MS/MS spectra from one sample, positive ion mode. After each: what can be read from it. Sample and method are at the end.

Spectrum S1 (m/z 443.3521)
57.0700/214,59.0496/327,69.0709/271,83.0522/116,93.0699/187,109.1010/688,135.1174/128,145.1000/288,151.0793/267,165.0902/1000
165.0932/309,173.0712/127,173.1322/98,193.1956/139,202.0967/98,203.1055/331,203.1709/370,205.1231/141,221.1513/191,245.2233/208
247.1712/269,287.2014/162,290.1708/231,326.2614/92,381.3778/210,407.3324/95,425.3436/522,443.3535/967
C29H47O3+; most likely C29H46O3 as [M+H]+. No structure assigned.

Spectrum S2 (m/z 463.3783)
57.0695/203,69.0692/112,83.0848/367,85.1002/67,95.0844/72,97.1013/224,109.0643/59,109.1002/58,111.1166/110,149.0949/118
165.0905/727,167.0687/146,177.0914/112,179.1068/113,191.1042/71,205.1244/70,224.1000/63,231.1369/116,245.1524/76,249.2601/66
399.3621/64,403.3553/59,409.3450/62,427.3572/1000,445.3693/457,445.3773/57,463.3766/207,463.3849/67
Tentatively Cc1c(C)c2c(c(C)c1O)CCC(C)(CCCC(C)CCCC(C)(O)CCCC(C)(C)O)O2 or a related isomer (C29H50O4, [M+H]+). Class: Prenol lipids. (p = 0.51).
Peak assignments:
  463.3766 precursor
  427.3572 C29H47O2+ (loss of 2 H2O)
  399.3621 C28H47O+ (loss of CH2O2 + H2O)
  179.1068 C11H15O2+
  177.0914 C11H13O2+
  165.0905 C10H13O2+
  111.1166 C8H15+
  109.1002 C8H13+
  109.0643 C7H9O+
  97.1013 C7H13+
  83.0848 C6H11+
  69.0692 C5H9+
  57.0695 C4H9+
Structure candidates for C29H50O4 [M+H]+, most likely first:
  Cc1c(C)c2c(c(C)c1O)CCC(C)(CCCC(C)CCCC(C)(O)CCCC(C)(C)O)O2, p=14%
  Cc1c(C)c2c(c(C)c1O)CCC(C)(CCCC(C)CC(O)CC(C)CCCC(C)(C)O)O2, p=5%
  something else, p=81%

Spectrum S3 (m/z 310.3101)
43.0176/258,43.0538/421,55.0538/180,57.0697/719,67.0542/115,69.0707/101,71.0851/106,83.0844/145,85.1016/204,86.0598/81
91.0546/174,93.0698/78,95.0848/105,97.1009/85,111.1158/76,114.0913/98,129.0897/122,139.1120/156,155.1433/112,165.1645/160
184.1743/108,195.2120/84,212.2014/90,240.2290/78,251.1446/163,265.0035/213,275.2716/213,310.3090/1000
Tentative composition C20H40NO+. (p = 0.78).
Peak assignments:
  310.3090 precursor
  212.2014 C13H26NO+ (loss of C7H14)
  165.1645 C12H21+
  155.1433 C10H19O+
  139.1120 C9H15O+
  114.0913 C6H12NO+
  111.1158 C8H15+
  97.1009 C7H13+
  95.0848 C7H11+
  93.0698 C7H9+
  91.0546 C7H7+
  86.0598 C4H8NO+
  85.1016 C6H13+
  71.0851 C5H11+
  69.0707 C5H9+
  67.0542 C5H7+
  57.0697 C4H9+
  55.0538 C4H7+
  43.0538 C3H7+
  43.0176 C2H3O+
